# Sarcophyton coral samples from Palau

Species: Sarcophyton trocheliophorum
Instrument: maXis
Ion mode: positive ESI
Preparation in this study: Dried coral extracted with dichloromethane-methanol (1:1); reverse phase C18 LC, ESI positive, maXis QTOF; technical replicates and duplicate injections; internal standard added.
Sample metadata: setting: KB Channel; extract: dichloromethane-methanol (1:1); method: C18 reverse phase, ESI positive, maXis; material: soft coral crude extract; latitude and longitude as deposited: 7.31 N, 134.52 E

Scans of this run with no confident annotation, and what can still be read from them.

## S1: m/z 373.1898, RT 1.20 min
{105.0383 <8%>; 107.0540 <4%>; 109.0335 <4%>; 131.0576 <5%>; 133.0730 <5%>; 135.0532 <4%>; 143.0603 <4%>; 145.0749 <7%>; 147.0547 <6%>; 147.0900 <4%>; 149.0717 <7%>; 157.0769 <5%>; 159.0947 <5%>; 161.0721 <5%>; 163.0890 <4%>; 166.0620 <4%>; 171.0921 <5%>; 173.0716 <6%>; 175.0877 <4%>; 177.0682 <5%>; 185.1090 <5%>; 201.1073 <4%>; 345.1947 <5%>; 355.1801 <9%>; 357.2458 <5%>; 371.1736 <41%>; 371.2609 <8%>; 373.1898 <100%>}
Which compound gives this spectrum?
Losses from the precursor: CO to 345.1947.

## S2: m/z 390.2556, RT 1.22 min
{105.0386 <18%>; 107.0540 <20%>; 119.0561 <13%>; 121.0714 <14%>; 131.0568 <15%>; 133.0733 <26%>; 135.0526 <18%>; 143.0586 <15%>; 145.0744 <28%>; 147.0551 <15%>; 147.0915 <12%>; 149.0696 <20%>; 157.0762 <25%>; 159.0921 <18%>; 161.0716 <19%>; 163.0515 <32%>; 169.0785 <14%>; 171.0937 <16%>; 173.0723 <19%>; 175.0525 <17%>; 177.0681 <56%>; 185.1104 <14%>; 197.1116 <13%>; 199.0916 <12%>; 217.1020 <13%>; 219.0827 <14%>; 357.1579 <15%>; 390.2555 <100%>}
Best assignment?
Not annotated.

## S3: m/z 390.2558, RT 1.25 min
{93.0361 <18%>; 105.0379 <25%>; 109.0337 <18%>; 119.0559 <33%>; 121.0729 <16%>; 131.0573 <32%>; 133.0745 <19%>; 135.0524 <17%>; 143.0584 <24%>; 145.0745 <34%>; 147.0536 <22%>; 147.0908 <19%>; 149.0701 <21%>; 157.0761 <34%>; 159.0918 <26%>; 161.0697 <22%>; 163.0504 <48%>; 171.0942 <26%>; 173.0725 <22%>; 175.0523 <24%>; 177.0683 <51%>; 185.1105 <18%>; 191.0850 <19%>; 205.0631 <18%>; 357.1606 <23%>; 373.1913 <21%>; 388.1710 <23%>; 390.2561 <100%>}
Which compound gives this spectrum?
Not annotated.

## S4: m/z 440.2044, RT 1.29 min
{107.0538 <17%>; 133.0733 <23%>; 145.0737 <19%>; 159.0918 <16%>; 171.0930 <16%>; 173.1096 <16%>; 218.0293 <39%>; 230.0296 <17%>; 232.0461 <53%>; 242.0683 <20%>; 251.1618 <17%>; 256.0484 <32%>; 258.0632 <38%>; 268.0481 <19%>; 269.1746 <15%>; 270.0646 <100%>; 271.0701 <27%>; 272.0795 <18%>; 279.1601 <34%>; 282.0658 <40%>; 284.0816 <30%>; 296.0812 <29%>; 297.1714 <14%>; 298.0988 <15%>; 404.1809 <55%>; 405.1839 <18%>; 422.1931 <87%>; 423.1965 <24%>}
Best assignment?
Losses from the precursor: H2O to 422.1931.

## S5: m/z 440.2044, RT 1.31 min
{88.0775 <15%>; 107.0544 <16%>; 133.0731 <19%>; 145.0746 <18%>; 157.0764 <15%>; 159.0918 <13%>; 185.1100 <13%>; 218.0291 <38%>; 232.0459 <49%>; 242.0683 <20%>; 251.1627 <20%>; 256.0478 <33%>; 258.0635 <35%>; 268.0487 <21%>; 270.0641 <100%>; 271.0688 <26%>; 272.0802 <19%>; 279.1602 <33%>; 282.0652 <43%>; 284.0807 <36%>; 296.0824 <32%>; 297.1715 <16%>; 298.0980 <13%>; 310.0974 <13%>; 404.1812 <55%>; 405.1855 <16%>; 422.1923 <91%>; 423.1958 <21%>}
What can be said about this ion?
Losses from the precursor: H2O to 422.1923.

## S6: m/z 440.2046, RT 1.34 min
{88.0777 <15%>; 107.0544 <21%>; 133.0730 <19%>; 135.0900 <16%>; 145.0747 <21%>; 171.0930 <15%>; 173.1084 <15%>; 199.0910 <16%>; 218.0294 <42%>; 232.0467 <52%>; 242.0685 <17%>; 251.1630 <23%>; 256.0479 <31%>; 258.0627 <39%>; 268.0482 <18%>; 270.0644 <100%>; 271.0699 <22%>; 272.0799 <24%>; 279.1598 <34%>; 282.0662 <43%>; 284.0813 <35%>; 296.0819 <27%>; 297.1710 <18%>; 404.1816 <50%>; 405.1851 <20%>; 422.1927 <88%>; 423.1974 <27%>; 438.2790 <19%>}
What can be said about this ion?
Losses from the precursor: H2O to 422.1927, 2 H2O to 404.1816.

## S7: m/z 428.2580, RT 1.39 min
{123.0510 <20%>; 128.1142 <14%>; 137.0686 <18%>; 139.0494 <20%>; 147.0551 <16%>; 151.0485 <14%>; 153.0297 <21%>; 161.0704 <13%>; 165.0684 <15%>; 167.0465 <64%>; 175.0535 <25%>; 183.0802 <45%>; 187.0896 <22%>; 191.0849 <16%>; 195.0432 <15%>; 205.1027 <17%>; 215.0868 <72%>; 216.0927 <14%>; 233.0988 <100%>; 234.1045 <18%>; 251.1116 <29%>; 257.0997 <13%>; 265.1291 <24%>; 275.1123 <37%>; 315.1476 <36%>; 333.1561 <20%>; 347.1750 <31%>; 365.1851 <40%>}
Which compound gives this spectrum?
Fragments with one fitting formula: 153.0297 C6H5N2O3+.

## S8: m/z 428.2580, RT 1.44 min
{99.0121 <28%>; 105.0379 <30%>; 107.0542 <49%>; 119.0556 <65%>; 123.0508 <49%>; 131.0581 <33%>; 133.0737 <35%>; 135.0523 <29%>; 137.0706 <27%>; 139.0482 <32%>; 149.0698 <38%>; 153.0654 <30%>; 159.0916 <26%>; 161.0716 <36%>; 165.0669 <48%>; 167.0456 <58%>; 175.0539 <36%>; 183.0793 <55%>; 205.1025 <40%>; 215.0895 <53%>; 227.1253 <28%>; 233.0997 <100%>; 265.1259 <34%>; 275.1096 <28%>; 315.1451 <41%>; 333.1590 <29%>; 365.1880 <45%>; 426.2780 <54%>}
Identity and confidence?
Fragments with one fitting formula: 153.0654 C7H9N2O2+, 137.0706 C7H9N2O+.

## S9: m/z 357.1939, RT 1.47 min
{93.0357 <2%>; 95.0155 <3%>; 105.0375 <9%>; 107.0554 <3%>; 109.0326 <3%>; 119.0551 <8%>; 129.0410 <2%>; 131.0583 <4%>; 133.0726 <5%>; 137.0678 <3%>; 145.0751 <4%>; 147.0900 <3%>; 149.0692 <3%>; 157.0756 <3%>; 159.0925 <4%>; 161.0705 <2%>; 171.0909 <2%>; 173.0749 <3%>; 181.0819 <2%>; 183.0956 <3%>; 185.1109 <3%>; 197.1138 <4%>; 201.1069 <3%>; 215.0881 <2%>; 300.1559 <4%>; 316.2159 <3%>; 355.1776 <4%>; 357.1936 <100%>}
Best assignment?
Unknown.

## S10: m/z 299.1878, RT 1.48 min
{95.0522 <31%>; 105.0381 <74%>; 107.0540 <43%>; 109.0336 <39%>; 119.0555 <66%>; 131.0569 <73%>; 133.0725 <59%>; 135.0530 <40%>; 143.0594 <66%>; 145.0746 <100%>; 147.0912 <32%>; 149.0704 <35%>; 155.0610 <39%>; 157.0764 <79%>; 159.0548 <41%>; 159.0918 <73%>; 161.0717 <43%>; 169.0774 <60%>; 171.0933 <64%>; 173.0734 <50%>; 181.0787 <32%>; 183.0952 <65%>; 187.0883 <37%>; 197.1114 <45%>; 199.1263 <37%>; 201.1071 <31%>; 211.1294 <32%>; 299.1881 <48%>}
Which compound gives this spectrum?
Unassigned.

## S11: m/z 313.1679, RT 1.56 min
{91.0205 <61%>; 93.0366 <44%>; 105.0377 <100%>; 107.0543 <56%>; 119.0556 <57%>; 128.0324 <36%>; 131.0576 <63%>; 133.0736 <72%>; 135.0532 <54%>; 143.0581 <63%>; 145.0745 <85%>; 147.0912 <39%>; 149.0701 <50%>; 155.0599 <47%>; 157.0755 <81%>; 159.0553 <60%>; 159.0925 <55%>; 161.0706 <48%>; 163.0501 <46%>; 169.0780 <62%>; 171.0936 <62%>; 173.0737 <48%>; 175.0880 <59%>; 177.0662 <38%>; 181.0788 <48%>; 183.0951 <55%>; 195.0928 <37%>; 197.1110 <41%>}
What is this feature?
No annotation.

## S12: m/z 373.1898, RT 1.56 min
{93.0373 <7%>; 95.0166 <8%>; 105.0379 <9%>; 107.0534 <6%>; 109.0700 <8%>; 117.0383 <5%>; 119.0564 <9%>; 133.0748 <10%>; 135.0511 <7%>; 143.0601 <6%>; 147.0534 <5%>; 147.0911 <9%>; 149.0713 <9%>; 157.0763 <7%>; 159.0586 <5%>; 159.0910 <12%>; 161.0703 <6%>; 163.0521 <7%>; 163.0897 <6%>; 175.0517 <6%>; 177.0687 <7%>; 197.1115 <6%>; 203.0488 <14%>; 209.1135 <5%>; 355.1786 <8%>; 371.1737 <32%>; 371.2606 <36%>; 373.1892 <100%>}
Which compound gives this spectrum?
Losses from the precursor: H2O to 355.1786.

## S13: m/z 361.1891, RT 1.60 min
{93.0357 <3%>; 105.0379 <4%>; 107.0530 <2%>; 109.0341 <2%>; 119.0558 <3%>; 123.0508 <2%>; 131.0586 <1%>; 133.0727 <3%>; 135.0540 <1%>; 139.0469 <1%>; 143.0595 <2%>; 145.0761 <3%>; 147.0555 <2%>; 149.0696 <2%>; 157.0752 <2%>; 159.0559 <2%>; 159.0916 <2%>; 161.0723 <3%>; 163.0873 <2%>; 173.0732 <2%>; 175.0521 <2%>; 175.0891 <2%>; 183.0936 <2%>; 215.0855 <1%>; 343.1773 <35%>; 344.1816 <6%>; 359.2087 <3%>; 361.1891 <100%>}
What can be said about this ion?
Ion formula probably C21H26N2NaO2+.
Peak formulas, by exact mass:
- 145.0761 C9H9N2+
- 147.0555 C8H7N2O+
- 159.0559 C9H7N2O+
- 163.0873 C9H11N2O+ (loss of C12H15NaO)
- 343.1773 C21H24N2NaO+ (loss of H2O)
- 361.1891 C21H26N2NaO2+ precursor

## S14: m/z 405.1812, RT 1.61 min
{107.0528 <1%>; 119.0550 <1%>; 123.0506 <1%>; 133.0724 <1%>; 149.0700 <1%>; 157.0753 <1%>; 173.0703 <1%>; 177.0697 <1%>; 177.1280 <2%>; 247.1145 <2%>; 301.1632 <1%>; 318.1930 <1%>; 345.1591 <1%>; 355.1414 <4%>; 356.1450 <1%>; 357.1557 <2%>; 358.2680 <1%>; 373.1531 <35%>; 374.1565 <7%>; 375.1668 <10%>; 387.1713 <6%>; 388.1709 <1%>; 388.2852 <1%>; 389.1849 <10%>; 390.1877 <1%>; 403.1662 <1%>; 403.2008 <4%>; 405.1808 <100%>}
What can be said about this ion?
Ion formula probably C24H25N2O4+. This scan alone may not settle the call.

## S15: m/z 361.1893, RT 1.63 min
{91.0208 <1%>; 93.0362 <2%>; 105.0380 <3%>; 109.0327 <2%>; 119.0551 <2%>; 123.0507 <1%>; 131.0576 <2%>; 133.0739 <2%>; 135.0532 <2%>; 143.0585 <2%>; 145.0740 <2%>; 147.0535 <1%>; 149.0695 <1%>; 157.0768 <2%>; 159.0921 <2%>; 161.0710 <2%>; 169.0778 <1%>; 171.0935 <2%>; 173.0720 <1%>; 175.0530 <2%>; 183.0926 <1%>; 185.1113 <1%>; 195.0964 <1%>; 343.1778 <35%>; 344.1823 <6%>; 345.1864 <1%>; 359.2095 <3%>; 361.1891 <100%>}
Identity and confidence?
Ion formula probably C21H26N2NaO2+.
Peak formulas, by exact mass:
- 135.0532 C5H8N2NaO+
- 145.0740 C7H10N2Na+
- 147.0535 C6H8N2NaO+
- 183.0926 C12H11N2+ (loss of C9H15NaO2)
- 343.1778 C21H24N2NaO+ (loss of H2O)
- 361.1891 C21H26N2NaO2+ precursor

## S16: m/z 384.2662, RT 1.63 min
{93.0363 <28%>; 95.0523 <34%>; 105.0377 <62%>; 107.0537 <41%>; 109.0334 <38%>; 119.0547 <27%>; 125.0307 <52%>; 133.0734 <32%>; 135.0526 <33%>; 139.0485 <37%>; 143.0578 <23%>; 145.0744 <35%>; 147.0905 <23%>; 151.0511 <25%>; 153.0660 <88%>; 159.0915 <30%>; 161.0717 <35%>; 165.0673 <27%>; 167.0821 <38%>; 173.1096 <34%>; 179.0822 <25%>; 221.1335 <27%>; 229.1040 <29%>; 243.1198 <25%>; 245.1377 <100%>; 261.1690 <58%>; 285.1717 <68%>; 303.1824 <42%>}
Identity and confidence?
Fragments with one fitting formula: 167.0821 C8H11N2O2+, 153.0660 C7H9N2O2+.

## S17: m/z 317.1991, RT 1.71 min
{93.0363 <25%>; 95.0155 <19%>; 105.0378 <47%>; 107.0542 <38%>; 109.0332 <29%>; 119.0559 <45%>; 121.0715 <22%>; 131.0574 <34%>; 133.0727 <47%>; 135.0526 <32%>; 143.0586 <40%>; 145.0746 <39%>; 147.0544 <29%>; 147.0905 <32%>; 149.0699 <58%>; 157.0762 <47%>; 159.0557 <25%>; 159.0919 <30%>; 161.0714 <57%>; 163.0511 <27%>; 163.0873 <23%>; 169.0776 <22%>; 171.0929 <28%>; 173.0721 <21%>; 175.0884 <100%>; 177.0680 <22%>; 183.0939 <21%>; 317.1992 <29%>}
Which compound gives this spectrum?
No annotation.

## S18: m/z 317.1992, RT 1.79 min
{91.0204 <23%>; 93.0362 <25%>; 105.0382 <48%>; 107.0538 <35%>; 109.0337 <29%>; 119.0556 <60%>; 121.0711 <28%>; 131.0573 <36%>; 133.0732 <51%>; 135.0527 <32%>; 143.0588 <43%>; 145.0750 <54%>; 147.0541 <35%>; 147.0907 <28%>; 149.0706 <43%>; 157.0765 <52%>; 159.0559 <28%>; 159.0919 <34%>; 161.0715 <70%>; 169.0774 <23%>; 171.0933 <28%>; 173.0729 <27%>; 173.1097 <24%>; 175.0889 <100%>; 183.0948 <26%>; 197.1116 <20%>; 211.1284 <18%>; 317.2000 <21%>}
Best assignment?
Unknown.

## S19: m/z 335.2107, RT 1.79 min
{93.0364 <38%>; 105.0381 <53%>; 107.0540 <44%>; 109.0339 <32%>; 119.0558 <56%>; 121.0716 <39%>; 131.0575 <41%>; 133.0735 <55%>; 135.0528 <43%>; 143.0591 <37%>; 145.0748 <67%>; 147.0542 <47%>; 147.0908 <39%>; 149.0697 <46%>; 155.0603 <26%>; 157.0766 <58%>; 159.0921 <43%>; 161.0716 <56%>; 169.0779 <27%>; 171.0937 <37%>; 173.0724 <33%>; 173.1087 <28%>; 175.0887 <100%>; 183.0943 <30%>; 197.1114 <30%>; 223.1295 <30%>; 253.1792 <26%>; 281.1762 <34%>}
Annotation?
Not annotated.
